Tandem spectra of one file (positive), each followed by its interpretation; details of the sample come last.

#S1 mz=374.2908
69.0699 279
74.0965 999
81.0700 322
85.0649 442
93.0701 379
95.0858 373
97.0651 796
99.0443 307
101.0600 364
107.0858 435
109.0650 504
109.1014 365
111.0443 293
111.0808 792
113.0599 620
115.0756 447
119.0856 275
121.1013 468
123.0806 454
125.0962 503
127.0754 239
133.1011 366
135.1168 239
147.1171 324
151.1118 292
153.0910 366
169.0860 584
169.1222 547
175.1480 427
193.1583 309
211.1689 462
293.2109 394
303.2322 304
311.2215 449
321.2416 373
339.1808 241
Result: Composition C20H40NO5+; not identified further. This scan alone may not settle the call. Retention time: 5.0 min.
Fragment ions: 321.2416: C20H33O3+ loss of 2 H2O + NH3 | 311.2215: C18H31O4+ loss of C2H9NO | 303.2322: C20H31O2+ loss of H9NO3 | 293.2109: C18H29O3+ loss of C2H11NO2 | 211.1689: C13H23O2+ | 193.1583: C13H21O+ | 175.1480: C13H19+ | 169.1222: C10H17O2+ | 169.0860: C9H13O3+ | 153.0910: C9H13O2+ | 151.1118: C10H15O+ | 147.1171: C11H15+ | 135.1168: C10H15+ | 133.1011: C10H13+ | 127.0754: C7H11O2+ | 125.0962: C8H13O+ | 123.0806: C8H11O+ | 121.1013: C9H13+ | 119.0856: C9H11+ | 115.0756: C6H11O2+ | 113.0599: C6H9O2+ | 111.0808: C7H11O+ | 111.0443: C6H7O2+ | 109.1014: C8H13+ | 109.0650: C7H9O+ | 107.0858: C8H11+ | 101.0600: C5H9O2+ | 99.0443: C5H7O2+ | 97.0651: C6H9O+ | 95.0858: C7H11+ | 93.0701: C7H9+ | 85.0649: C5H9O+ | 81.0700: C6H9+ | 69.0699: C5H9+

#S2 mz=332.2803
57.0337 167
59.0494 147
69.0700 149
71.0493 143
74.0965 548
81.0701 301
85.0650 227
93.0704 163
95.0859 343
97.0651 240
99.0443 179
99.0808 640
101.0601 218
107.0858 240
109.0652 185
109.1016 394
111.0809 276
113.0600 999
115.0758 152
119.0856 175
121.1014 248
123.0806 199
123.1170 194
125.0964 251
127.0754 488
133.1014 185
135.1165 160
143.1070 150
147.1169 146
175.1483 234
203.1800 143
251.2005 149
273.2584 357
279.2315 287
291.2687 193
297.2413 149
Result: Tentative composition C18H38NO4+. Retention time: 5.3 min.
Fragment ions: 279.2315: C18H31O2+ loss of 2 H2O + NH3 | 251.2005: C16H27O2+ loss of C2H11NO2 | 203.1800: C15H23+ | 175.1483: C13H19+ | 147.1169: C11H15+ | 143.1070: C8H15O2+ | 135.1165: C10H15+ | 133.1014: C10H13+ | 127.0754: C7H11O2+ | 125.0964: C8H13O+ | 123.1170: C9H15+ | 123.0806: C8H11O+ | 121.1014: C9H13+ | 119.0856: C9H11+ | 115.0758: C6H11O2+ | 113.0600: C6H9O2+ | 111.0809: C7H11O+ | 109.1016: C8H13+ | 109.0652: C7H9O+ | 107.0858: C8H11+ | 101.0601: C5H9O2+ | 99.0808: C6H11O+ | 99.0443: C5H7O2+ | 97.0651: C6H9O+ | 95.0859: C7H11+ | 93.0704: C7H9+ | 85.0650: C5H9O+ | 81.0701: C6H9+ | 71.0493: C4H7O+ | 69.0700: C5H9+ | 59.0494: C3H7O+ | 57.0337: C3H5O+

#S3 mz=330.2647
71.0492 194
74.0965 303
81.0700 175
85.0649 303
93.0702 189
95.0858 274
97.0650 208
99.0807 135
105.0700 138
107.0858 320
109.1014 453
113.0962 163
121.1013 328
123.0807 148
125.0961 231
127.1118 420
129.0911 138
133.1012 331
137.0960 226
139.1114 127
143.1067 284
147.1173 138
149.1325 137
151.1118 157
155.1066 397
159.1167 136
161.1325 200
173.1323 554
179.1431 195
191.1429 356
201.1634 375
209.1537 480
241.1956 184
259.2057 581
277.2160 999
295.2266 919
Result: Tentative composition C18H36NO4+. Retention time: 5.4 min.
Fragment ions: 295.2266: C18H31O3+ loss of H2O + NH3 | 277.2160: C18H29O2+ loss of 2 H2O + NH3 | 259.2057: C18H27O+ loss of H9NO3 | 241.1956: C18H25+ loss of H11NO4 | 201.1634: C15H21+ | 179.1431: C12H19O+ | 173.1323: C13H17+ | 161.1325: C12H17+ | 159.1167: C12H15+ | 155.1066: C9H15O2+ | 151.1118: C10H15O+ | 149.1325: C11H17+ | 147.1173: C11H15+ | 143.1067: C8H15O2+ | 139.1114: C9H15O+ | 137.0960: C9H13O+ | 133.1012: C10H13+ | 129.0911: C7H13O2+ | 127.1118: C8H15O+ | 125.0961: C8H13O+ | 123.0807: C8H11O+ | 121.1013: C9H13+ | 113.0962: C7H13O+ | 109.1014: C8H13+ | 107.0858: C8H11+ | 105.0700: C8H9+ | 99.0807: C6H11O+ | 97.0650: C6H9O+ | 95.0858: C7H11+ | 93.0702: C7H9+ | 85.0649: C5H9O+ | 81.0700: C6H9+ | 71.0492: C4H7O+

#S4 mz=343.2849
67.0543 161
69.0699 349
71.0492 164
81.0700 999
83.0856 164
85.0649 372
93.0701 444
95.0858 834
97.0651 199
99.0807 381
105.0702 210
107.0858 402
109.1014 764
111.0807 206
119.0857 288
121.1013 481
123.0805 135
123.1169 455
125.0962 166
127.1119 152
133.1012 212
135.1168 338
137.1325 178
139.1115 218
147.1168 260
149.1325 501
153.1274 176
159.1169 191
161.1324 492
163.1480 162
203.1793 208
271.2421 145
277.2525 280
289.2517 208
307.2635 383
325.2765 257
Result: Ion C20H39O4+, likely [M+H]+ of C20H38O4; structure open. Retention time: 5.5 min.
Fragment ions: 307.2635: C20H35O2+ loss of 2 H2O | 289.2517: C20H33O+ loss of 3 H2O | 277.2525: C19H33O+ loss of CH6O3 | 271.2421: C20H31+ loss of H8O4 | 163.1480: C12H19+ | 161.1324: C12H17+ | 159.1169: C12H15+ | 153.1274: C10H17O+ | 149.1325: C11H17+ | 147.1168: C11H15+ | 139.1115: C9H15O+ | 137.1325: C10H17+ | 135.1168: C10H15+ | 133.1012: C10H13+ | 127.1119: C8H15O+ | 125.0962: C8H13O+ | 123.1169: C9H15+ | 123.0805: C8H11O+ | 121.1013: C9H13+ | 119.0857: C9H11+ | 111.0807: C7H11O+ | 109.1014: C8H13+ | 107.0858: C8H11+ | 105.0702: C8H9+ | 99.0807: C6H11O+ | 97.0651: C6H9O+ | 95.0858: C7H11+ | 93.0701: C7H9+ | 85.0649: C5H9O+ | 83.0856: C6H11+ | 81.0700: C6H9+ | 71.0492: C4H7O+ | 69.0699: C5H9+ | 67.0543: C5H7+

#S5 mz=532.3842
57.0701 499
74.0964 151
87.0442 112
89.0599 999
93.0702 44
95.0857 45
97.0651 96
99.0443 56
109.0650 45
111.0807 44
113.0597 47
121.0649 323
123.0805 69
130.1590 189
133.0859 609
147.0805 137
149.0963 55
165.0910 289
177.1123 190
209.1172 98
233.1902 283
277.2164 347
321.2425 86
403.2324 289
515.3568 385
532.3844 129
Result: [M+NH4]+ of C28H50O8; best candidate, uncertain: CC(C)(C)CC(C)(C)c1ccc(OCCOCCOCCOCCOCCOCCOCCO)cc1. Retention time: 5.6 min.
Fragment ions: 532.3844: C28H54NO8+ precursor | 515.3568: C28H51O8+ loss of NH3 | 403.2324: C20H35O8+ | 277.2164: C18H29O2+ | 233.1902: C16H25O+ | 209.1172: C12H17O3+ | 165.0910: C10H13O2+ | 149.0963: C10H13O+ | 147.0805: C10H11O+ | 123.0805: C8H11O+ | 121.0649: C8H9O+ | 113.0597: C6H9O2+ | 111.0807: C7H11O+ | 109.0650: C7H9O+ | 99.0443: C5H7O2+ | 97.0651: C6H9O+ | 95.0857: C7H11+ | 93.0702: C7H9+ | 87.0442: C4H7O2+ | 57.0701: C4H9+
Chance of each structure for C28H50O8 [M+NH4]+: 67% CC(C)(C)CC(C)(C)c1ccc(OCCOCCOCCOCCOCCOCCOCCO)cc1 | 33% other

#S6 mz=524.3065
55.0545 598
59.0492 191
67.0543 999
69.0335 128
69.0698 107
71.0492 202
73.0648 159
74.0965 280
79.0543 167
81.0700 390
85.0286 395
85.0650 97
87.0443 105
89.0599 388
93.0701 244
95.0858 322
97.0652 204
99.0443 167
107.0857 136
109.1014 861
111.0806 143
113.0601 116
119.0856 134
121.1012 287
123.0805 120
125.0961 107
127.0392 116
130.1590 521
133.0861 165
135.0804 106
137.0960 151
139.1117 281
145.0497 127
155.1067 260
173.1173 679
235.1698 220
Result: Ranked ion formulas (unconfirmed): C24H46NO11+ (score 0.50, explains 100%). Under C24H46NO11+: main product ions: 235.1698 C15H23O2+, 173.1173 C9H17O3+, 155.1067 C9H15O2+, 145.0497 C6H9O4+, 139.1117 C9H15O+, 137.0960 C9H13O+, 135.0804 C9H11O+, 133.0861 C6H13O3+, 127.0392 C6H7O3+, 125.0961 C8H13O+, 123.0805 C8H11O+, 121.1012 C9H13+, 119.0856 C9H11+, 113.0601 C6H9O2+, 111.0806 C7H11O+, 109.1014 C8H13+, 107.0857 C8H11+, 99.0443 C5H7O2+, 97.0652 C6H9O+, 95.0858 C7H11+, 93.0701 C7H9+, 89.0599 C4H9O2+, 87.0443 C4H7O2+, 85.0650 C5H9O+, 85.0286 C4H5O2+, 81.0700 C6H9+, 79.0543 C6H7+, 73.0648 C4H9O+, 71.0492 C4H7O+, 69.0698 C5H9+, 69.0335 C4H5O+, 67.0543 C5H7+, 59.0492 C3H7O+, 55.0545 C4H7+. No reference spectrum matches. Retention time: 5.6 min.

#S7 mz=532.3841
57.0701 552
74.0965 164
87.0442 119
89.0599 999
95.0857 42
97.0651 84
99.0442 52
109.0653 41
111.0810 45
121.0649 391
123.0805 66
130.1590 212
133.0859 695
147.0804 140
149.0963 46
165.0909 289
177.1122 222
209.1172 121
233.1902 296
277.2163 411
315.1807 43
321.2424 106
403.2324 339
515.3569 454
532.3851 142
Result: Tentative composition C28H54NO8+. Retention time: 5.7 min.
Fragment ions: 532.3851: C28H54NO8+ precursor | 515.3569: C28H51O8+ loss of NH3 | 403.2324: C20H35O8+ | 315.1807: C16H27O6+ | 277.2163: C18H29O2+ | 233.1902: C16H25O+ | 209.1172: C12H17O3+ | 165.0909: C10H13O2+ | 149.0963: C10H13O+ | 147.0804: C10H11O+ | 123.0805: C8H11O+ | 121.0649: C8H9O+ | 111.0810: C7H11O+ | 109.0653: C7H9O+ | 99.0442: C5H7O2+ | 97.0651: C6H9O+ | 95.0857: C7H11+ | 87.0442: C4H7O2+ | 57.0701: C4H9+

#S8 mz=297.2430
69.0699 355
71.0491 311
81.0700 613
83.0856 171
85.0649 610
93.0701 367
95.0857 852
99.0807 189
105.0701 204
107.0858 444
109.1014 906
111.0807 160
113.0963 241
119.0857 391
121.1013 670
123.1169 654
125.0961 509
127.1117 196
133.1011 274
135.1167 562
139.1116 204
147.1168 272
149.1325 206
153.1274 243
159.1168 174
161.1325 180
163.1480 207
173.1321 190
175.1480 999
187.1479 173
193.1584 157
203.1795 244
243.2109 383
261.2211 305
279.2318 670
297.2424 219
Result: Composition C18H33O3+; not identified further. Retention time: 5.8 min.
Fragment ions: 297.2424: C18H33O3+ precursor | 279.2318: C18H31O2+ loss of H2O | 261.2211: C18H29O+ loss of 2 H2O | 243.2109: C18H27+ loss of 3 H2O | 203.1795: C15H23+ loss of C3H10O3 | 193.1584: C13H21O+ | 163.1480: C12H19+ | 161.1325: C12H17+ | 159.1168: C12H15+ | 153.1274: C10H17O+ | 149.1325: C11H17+ | 147.1168: C11H15+ | 139.1116: C9H15O+ | 135.1167: C10H15+ | 133.1011: C10H13+ | 127.1117: C8H15O+ | 125.0961: C8H13O+ | 123.1169: C9H15+ | 121.1013: C9H13+ | 119.0857: C9H11+ | 113.0963: C7H13O+ | 111.0807: C7H11O+ | 109.1014: C8H13+ | 107.0858: C8H11+ | 105.0701: C8H9+ | 99.0807: C6H11O+ | 95.0857: C7H11+ | 93.0701: C7H9+ | 85.0649: C5H9O+ | 83.0856: C6H11+ | 81.0700: C6H9+ | 71.0491: C4H7O+ | 69.0699: C5H9+

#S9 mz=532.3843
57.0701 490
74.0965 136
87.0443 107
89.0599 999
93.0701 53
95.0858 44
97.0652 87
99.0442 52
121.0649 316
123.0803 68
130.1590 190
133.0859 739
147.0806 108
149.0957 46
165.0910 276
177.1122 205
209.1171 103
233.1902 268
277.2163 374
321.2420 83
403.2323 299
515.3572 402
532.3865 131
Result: [M+NH4]+ of C28H50O8; best candidate, uncertain: CC(C)(C)CC(C)(C)c1ccc(OCCOCCOCCOCCOCCOCCOCCO)cc1. Retention time: 5.8 min.
Fragment ions: 532.3865: C28H54NO8+ precursor | 515.3572: C28H51O8+ loss of NH3 | 403.2323: C20H35O8+ | 277.2163: C18H29O2+ | 233.1902: C16H25O+ | 209.1171: C12H17O3+ | 165.0910: C10H13O2+ | 149.0957: C10H13O+ | 147.0806: C10H11O+ | 123.0803: C8H11O+ | 121.0649: C8H9O+ | 99.0442: C5H7O2+ | 97.0652: C6H9O+ | 95.0858: C7H11+ | 93.0701: C7H9+ | 87.0443: C4H7O2+ | 57.0701: C4H9+
Chance of each structure for C28H50O8 [M+NH4]+: 67% CC(C)(C)CC(C)(C)c1ccc(OCCOCCOCCOCCOCCOCCOCCO)cc1 | 33% other

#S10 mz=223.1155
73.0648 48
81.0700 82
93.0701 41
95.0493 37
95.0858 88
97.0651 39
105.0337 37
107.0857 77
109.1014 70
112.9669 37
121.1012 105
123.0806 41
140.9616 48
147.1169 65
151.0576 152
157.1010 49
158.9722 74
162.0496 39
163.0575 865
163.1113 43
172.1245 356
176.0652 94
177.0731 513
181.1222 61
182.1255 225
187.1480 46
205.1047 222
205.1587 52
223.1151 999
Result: Tentative composition C13H19OS+. Retention time: 5.8 min.
Fragment ions: 223.1151: C13H19OS+ precursor | 205.1047: C13H17S+ loss of H2O | 177.0731: C11H13S+ loss of C2H6O | 176.0652: C11H12S+• | 172.1245: C13H16+• | 163.1113: C11H15O+ loss of C2H4S | 163.0575: C10H11S+ loss of C3H8O | 157.1010: C12H13+ loss of CH6OS | 151.0576: C9H11S+ loss of C4H8O | 147.1169: C11H15+ loss of C2H4OS | 123.0806: C8H11O+ | 121.1012: C9H13+ | 109.1014: C8H13+ | 107.0857: C8H11+ | 105.0337: C7H5O+ | 97.0651: C6H9O+ | 95.0858: C7H11+ | 95.0493: C6H7O+ | 93.0701: C7H9+ | 81.0700: C6H9+ | 73.0648: C4H9O+

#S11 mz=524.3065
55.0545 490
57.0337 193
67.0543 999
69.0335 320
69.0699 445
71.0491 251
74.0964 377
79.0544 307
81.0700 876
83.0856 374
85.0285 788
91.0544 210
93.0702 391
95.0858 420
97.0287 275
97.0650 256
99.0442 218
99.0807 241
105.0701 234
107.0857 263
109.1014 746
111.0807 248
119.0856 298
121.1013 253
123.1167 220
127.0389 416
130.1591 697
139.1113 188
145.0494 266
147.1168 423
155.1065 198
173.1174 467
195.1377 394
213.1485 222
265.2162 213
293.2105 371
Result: Tentative composition C24H46NO11+. This scan alone may not settle the call. Retention time: 5.9 min.
Fragment ions: 265.2162: C17H29O2+ | 213.1485: C12H21O3+ | 195.1377: C12H19O2+ | 173.1174: C9H17O3+ | 155.1065: C9H15O2+ | 147.1168: C11H15+ | 145.0494: C6H9O4+ | 139.1113: C9H15O+ | 127.0389: C6H7O3+ | 123.1167: C9H15+ | 121.1013: C9H13+ | 119.0856: C9H11+ | 111.0807: C7H11O+ | 109.1014: C8H13+ | 107.0857: C8H11+ | 105.0701: C8H9+ | 99.0807: C6H11O+ | 99.0442: C5H7O2+ | 97.0650: C6H9O+ | 97.0287: C5H5O2+ | 95.0858: C7H11+ | 93.0702: C7H9+ | 91.0544: C7H7+ | 85.0285: C4H5O2+ | 83.0856: C6H11+ | 81.0700: C6H9+ | 79.0544: C6H7+ | 71.0491: C4H7O+ | 69.0699: C5H9+ | 69.0335: C4H5O+ | 67.0543: C5H7+ | 57.0337: C3H5O+ | 55.0545: C4H7+

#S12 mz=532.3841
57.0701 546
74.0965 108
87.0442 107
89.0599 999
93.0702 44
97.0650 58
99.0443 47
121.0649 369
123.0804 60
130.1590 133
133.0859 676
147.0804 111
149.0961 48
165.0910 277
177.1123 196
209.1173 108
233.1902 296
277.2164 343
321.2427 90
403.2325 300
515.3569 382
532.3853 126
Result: [M+NH4]+ of C28H50O8; best candidate, uncertain: CC(C)(C)CC(C)(C)c1ccc(OCCOCCOCCOCCOCCOCCOCCO)cc1. Retention time: 5.9 min.
Fragment ions: 532.3853: C28H54NO8+ precursor | 515.3569: C28H51O8+ loss of NH3 | 403.2325: C20H35O8+ | 277.2164: C18H29O2+ | 233.1902: C16H25O+ | 209.1173: C12H17O3+ | 165.0910: C10H13O2+ | 149.0961: C10H13O+ | 147.0804: C10H11O+ | 123.0804: C8H11O+ | 121.0649: C8H9O+ | 99.0443: C5H7O2+ | 97.0650: C6H9O+ | 93.0702: C7H9+ | 87.0442: C4H7O2+ | 57.0701: C4H9+
Chance of each structure for C28H50O8 [M+NH4]+: 67% CC(C)(C)CC(C)(C)c1ccc(OCCOCCOCCOCCOCCOCCOCCO)cc1 | 33% other

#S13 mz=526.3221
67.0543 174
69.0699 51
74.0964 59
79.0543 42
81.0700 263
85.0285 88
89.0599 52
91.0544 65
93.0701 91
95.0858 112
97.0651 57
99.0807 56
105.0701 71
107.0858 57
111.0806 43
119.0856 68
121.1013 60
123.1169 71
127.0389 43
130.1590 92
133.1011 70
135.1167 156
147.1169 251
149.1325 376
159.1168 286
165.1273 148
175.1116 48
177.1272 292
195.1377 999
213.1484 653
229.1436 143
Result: Ranked ion formulas (unconfirmed): C24H48NO11+ (score 0.53, explains 100%). Under C24H48NO11+: main product ions: 229.1436 C12H21O4+, 213.1484 C12H21O3+, 195.1377 C12H19O2+, 177.1272 C12H17O+, 175.1116 C12H15O+, 165.1273 C11H17O+, 159.1168 C12H15+, 149.1325 C11H17+, 147.1169 C11H15+, 135.1167 C10H15+, 133.1011 C10H13+, 127.0389 C6H7O3+, 123.1169 C9H15+, 121.1013 C9H13+, 119.0856 C9H11+, 111.0806 C7H11O+, 107.0858 C8H11+, 105.0701 C8H9+, 99.0807 C6H11O+, 97.0651 C6H9O+, 95.0858 C7H11+, 93.0701 C7H9+, 91.0544 C7H7+, 89.0599 C4H9O2+, 85.0285 C4H5O2+, 81.0700 C6H9+, 79.0543 C6H7+, 69.0699 C5H9+, 67.0543 C5H7+. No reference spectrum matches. Retention time: 6.0 min.

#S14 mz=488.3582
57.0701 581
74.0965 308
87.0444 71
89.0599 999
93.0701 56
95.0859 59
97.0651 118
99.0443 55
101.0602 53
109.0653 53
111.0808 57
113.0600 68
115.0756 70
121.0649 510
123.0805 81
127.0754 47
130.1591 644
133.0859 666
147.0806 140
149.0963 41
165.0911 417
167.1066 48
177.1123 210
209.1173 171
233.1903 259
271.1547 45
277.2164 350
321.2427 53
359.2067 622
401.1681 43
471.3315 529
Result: Tentative composition C26H50NO7+. Retention time: 6.0 min.
Fragment ions: 471.3315: C26H47O7+ loss of NH3 | 359.2067: C18H31O7+ | 271.1547: C14H23O5+ | 233.1903: C16H25O+ | 209.1173: C12H17O3+ | 167.1066: C10H15O2+ | 165.0911: C10H13O2+ | 149.0963: C10H13O+ | 147.0806: C10H11O+ | 127.0754: C7H11O2+ | 123.0805: C8H11O+ | 121.0649: C8H9O+ | 115.0756: C6H11O2+ | 113.0600: C6H9O2+ | 111.0808: C7H11O+ | 109.0653: C7H9O+ | 101.0602: C5H9O2+ | 99.0443: C5H7O2+ | 97.0651: C6H9O+ | 95.0859: C7H11+ | 93.0701: C7H9+ | 87.0444: C4H7O2+ | 57.0701: C4H9+

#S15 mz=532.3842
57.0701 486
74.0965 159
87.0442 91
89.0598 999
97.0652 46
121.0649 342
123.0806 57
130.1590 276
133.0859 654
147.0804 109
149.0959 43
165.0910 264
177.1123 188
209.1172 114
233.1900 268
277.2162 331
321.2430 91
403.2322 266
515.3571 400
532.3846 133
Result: Tentative composition C28H54NO8+. Retention time: 6.0 min.
Fragment ions: 532.3846: C28H54NO8+ precursor | 515.3571: C28H51O8+ loss of NH3 | 403.2322: C20H35O8+ | 277.2162: C18H29O2+ | 233.1900: C16H25O+ | 209.1172: C12H17O3+ | 165.0910: C10H13O2+ | 149.0959: C10H13O+ | 147.0804: C10H11O+ | 123.0806: C8H11O+ | 121.0649: C8H9O+ | 97.0652: C6H9O+ | 87.0442: C4H7O2+ | 57.0701: C4H9+

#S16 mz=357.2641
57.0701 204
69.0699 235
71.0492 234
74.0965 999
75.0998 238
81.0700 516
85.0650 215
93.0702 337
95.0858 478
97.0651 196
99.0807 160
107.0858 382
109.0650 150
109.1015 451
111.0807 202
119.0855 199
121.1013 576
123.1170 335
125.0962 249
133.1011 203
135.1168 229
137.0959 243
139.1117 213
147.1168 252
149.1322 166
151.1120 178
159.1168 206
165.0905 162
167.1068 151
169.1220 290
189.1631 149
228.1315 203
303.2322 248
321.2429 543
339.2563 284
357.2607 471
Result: Ion C20H37O5+, likely [M+H]+ of C20H36O5; structure open. Retention time: 6.1 min.
Fragment ions: 357.2607: C20H37O5+ precursor | 321.2429: C20H33O3+ loss of 2 H2O | 303.2322: C20H31O2+ loss of 3 H2O | 189.1631: C14H21+ | 169.1220: C10H17O2+ | 167.1068: C10H15O2+ | 165.0905: C10H13O2+ | 159.1168: C12H15+ | 151.1120: C10H15O+ | 149.1322: C11H17+ | 147.1168: C11H15+ | 139.1117: C9H15O+ | 137.0959: C9H13O+ | 135.1168: C10H15+ | 133.1011: C10H13+ | 125.0962: C8H13O+ | 123.1170: C9H15+ | 121.1013: C9H13+ | 119.0855: C9H11+ | 111.0807: C7H11O+ | 109.1015: C8H13+ | 109.0650: C7H9O+ | 107.0858: C8H11+ | 99.0807: C6H11O+ | 97.0651: C6H9O+ | 95.0858: C7H11+ | 93.0702: C7H9+ | 85.0650: C5H9O+ | 81.0700: C6H9+ | 71.0492: C4H7O+ | 69.0699: C5H9+ | 57.0701: C4H9+

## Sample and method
Source given for the study: Cyanobacteria
Acquired on: Q Exactive
Preparation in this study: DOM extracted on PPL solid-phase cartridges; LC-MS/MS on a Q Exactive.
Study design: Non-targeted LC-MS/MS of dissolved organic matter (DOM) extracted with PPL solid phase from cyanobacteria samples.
Material: dissolved organic matter PPL extract
Extract: PPL solid phase extraction
Data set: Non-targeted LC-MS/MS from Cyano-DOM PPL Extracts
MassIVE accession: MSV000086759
